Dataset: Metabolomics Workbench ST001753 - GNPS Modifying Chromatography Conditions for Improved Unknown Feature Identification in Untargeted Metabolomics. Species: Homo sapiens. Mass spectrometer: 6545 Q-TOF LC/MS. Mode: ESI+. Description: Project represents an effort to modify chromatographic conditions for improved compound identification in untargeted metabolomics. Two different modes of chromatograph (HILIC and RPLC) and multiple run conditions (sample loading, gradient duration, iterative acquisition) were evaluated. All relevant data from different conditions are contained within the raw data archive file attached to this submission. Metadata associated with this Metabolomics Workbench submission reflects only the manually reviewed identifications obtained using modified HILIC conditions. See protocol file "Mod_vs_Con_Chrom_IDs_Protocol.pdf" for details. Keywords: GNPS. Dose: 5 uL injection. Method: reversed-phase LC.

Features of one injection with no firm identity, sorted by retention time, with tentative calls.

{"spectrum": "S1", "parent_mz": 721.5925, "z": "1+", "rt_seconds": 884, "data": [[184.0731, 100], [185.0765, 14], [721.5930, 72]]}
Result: Likely the lipid PC O-32:0 (C40H82NO7P, [M+H]+). The selected precursor is its M+1 isotope peak. Confidence 0.86.

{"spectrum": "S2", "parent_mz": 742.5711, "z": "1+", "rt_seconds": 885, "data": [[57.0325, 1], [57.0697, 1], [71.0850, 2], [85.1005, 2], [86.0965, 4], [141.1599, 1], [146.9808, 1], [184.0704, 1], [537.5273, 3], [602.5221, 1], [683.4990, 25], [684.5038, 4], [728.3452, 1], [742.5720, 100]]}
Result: Likely formula C42H80NO7P ([M+H]+, ion C42H81NO7P+). A better scan would help confirm this. Confidence 0.72.
Peak assignments: 57.0697 C4H9+ | 71.0850 C5H11+ | 85.1005 C6H13+ | 86.0965 C5H12N+ | 537.5273 C38H67N+• | 683.4990 C39H72O7P+ (loss of C3H9N) | 742.5720 C42H81NO7P+ (precursor)

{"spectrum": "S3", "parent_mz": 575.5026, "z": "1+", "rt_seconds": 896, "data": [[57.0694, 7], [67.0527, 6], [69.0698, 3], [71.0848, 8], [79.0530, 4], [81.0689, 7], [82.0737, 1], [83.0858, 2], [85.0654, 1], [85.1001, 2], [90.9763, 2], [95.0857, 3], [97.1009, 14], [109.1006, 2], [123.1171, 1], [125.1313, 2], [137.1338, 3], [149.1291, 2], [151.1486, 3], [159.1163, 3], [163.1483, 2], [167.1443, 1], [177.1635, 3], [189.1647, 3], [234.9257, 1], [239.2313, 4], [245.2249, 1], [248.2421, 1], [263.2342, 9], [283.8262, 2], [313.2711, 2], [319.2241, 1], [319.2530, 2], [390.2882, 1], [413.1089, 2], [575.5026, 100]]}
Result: Tentative composition C37H67O4+.
Peak assignments: 57.0694 C4H9+ | 69.0698 C5H9+ | 71.0848 C5H11+ | 79.0530 C6H7+ | 81.0689 C6H9+ | 83.0858 C6H11+ | 85.0654 C5H9O+ | 85.1001 C6H13+ | 95.0857 C7H11+ | 97.1009 C7H13+ | 109.1006 C8H13+ | 123.1171 C9H15+ | 125.1313 C9H17+ | 151.1486 C11H19+ | 159.1163 C12H15+ | 163.1483 C12H19+ | 177.1635 C13H21+ | 245.2249 C18H29+ | 575.5026 C37H67O4+ (precursor)

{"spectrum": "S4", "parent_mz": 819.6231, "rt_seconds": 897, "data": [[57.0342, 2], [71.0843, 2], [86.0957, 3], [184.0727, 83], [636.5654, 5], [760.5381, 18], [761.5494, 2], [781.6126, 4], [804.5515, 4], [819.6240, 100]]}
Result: Tentative composition C44H88N2O9P+. Class: Glycerophospholipids. Confidence 0.61.
Peak assignments: 184.0727 C5H15NO4P+ | 636.5654 C36H79NO5P+ | 819.6240 C44H88N2O9P+ (precursor)

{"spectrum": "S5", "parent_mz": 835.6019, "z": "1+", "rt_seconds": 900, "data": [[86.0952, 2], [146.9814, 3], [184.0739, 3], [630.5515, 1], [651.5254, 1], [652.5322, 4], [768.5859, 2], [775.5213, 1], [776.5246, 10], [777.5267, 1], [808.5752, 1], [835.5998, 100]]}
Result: Likely the lipid PC 40:6 (C48H84NO8P, [M+H]+). The selected precursor is its M+1 isotope peak. Confidence 0.78.

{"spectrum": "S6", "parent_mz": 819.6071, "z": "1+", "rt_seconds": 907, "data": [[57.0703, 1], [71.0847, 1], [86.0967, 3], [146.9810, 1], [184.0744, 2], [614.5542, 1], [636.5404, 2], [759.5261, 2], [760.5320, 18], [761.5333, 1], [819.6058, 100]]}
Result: Neutral losses: C3H9N to 760.5320. Fragments with one fitting formula: 86.0967 C5H12N+, 57.0703 C4H9+. No formula scored well. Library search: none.

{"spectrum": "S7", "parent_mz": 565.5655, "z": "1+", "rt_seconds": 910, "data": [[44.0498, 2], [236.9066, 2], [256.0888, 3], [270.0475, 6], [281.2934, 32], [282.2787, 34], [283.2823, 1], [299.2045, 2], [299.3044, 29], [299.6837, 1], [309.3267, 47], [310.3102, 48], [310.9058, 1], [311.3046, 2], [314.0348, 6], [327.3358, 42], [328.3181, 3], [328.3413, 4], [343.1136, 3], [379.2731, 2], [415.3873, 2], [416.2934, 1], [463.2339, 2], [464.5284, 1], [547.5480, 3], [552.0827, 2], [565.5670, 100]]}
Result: Likely N-[2-(hexadecanoylamino)ethyl]octadecanamide, CCCCCCCCCCCCCCCCCC(=O)NCCNC(=O)CCCCCCCCCCCCCCC or a close isomer (C36H72N2O2, [M+H]+). Confidence 0.71.
Peak assignments: 281.2934 C18H37N2+ | 282.2787 C18H36NO+ | 299.3044 C18H39N2O+ | 309.3267 C20H41N2+ | 310.3102 C20H40NO+ | 327.3358 C20H43N2O+ | 565.5670 C36H73N2O2+ (precursor)
Structure candidates for C36H72N2O2 [M+H]+, most likely first: 0.71 N-[2-(hexadecanoylamino)ethyl]octadecanamide, CCCCCCCCCCCCCCCCCC(=O)NCCNC(=O)CCCCCCCCCCCCCCC | 0.29 other

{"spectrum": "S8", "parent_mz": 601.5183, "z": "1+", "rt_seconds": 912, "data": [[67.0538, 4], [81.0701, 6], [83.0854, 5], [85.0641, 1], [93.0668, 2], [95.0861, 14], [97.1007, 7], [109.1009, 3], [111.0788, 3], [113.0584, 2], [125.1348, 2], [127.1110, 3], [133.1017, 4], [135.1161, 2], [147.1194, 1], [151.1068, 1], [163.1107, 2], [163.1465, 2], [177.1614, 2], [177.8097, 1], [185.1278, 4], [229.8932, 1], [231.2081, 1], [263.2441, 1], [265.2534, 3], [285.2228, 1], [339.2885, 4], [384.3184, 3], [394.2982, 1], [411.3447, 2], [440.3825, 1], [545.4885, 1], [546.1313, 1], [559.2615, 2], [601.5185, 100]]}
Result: Tentative composition C39H69O4+. Class: Glycerolipids. Confidence 0.75.
Peak assignments: 67.0538 C5H7+ | 81.0701 C6H9+ | 83.0854 C6H11+ | 85.0641 C5H9O+ | 95.0861 C7H11+ | 97.1007 C7H13+ | 109.1009 C8H13+ | 113.0584 C6H9O2+ | 127.1110 C8H15O+ | 133.1017 C10H13+ | 135.1161 C10H15+ | 163.1107 C11H15O+ | 339.2885 C21H39O3+ | 411.3447 C25H47O4+ | 601.5185 C39H69O4+ (precursor)

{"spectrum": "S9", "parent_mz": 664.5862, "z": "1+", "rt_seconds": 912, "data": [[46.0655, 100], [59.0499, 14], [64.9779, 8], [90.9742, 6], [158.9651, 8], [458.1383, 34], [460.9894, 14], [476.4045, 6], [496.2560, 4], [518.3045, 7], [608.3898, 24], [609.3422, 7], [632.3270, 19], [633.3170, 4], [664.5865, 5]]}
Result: Tentative composition C41H78NO5+. Confidence 0.61.
Peak assignments: 59.0499 C3H7O+ | 664.5865 C41H78NO5+ (precursor)

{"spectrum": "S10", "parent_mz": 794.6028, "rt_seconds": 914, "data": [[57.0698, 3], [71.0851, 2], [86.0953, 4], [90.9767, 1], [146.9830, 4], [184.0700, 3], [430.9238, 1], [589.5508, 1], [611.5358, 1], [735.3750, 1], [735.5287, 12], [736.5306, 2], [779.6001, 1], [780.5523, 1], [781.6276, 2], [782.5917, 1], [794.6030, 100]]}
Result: Likely the lipid PC O-36:2 (C44H86NO7P, [M+Na]+). A better scan would help confirm this. Confidence 0.71.
Peak assignments: 57.0698 C4H9+ | 71.0851 C5H11+ | 86.0953 C5H12N+ | 146.9830 C4H4O4P+ | 589.5508 C37H74NaO3+ | 735.5287 C41H77NaO7P+ (loss of C3H9N) | 794.6030 C44H86NNaO7P+ (precursor)

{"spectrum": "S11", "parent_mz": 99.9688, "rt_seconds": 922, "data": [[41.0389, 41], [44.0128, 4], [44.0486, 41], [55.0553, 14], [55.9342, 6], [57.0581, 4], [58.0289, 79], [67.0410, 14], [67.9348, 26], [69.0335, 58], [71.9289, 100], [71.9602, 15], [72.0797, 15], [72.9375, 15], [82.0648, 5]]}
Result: No formula scored well. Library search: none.

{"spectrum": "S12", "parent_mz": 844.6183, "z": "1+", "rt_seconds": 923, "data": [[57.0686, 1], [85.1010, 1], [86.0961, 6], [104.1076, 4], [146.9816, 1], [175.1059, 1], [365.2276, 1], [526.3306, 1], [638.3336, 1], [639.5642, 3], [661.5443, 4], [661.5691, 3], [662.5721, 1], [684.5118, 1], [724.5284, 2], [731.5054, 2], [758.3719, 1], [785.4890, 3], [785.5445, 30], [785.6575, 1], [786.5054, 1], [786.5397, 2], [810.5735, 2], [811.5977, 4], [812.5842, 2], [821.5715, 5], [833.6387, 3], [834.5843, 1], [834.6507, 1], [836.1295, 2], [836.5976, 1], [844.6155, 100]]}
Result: Likely formula C48H88NO7P ([M+Na]+, ion C48H88NNaO7P+). Confidence 0.75.
Peak assignments: 86.0961 C5H12N+ | 104.1076 C5H14NO+ | 146.9816 C2H5NaO4P+ | 724.5284 C41H75NO7P+ | 785.5445 C45H79NaO7P+ (loss of C3H9N) | 786.5397 C44H78NNaO7P+ (loss of C4H10) | 844.6155 C48H88NNaO7P+ (precursor)

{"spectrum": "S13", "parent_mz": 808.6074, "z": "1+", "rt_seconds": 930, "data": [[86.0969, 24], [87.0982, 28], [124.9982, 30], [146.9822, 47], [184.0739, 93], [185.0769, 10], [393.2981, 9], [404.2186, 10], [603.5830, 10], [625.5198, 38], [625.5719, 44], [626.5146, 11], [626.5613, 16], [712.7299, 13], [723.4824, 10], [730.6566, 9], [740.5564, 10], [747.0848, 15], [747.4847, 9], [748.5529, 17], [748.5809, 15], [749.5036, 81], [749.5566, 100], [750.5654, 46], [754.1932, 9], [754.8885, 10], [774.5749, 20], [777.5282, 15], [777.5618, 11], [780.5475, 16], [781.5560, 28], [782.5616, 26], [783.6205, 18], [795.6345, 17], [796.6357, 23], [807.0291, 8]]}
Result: Neutral losses: CH5N to 777.5618. Fragments with one fitting formula: 86.0969 C5H12N+. No formula scored well. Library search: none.

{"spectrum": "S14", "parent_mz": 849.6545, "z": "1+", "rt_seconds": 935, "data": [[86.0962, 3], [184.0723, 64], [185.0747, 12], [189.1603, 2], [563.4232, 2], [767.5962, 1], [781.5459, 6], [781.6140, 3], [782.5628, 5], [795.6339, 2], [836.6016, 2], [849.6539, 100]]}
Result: A weak lead: PC O-42:6, C50H90NO7P, [M+H]+. The selected precursor is its M+1 isotope peak. Confidence 0.56.

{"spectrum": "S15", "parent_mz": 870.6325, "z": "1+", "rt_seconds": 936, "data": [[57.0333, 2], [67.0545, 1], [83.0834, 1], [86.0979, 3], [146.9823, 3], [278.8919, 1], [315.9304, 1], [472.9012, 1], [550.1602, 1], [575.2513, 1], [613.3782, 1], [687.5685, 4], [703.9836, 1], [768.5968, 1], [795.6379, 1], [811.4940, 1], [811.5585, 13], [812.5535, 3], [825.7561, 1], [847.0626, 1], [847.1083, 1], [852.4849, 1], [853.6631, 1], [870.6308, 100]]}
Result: Likely the lipid PC O-42:6 (C50H90NO7P, [M+Na]+). Confidence 0.81.
Peak assignments: 57.0333 C3H5O+ | 67.0545 C5H7+ | 146.9823 C2H5NaO4P+ | 795.6379 C49H89NaO4P+ (loss of CHNO3) | 811.5585 C47H81NaO7P+ (loss of C3H9N) | 812.5535 C46H80NNaO7P+ (loss of C4H10) | 870.6308 C50H90NNaO7P+ (precursor)
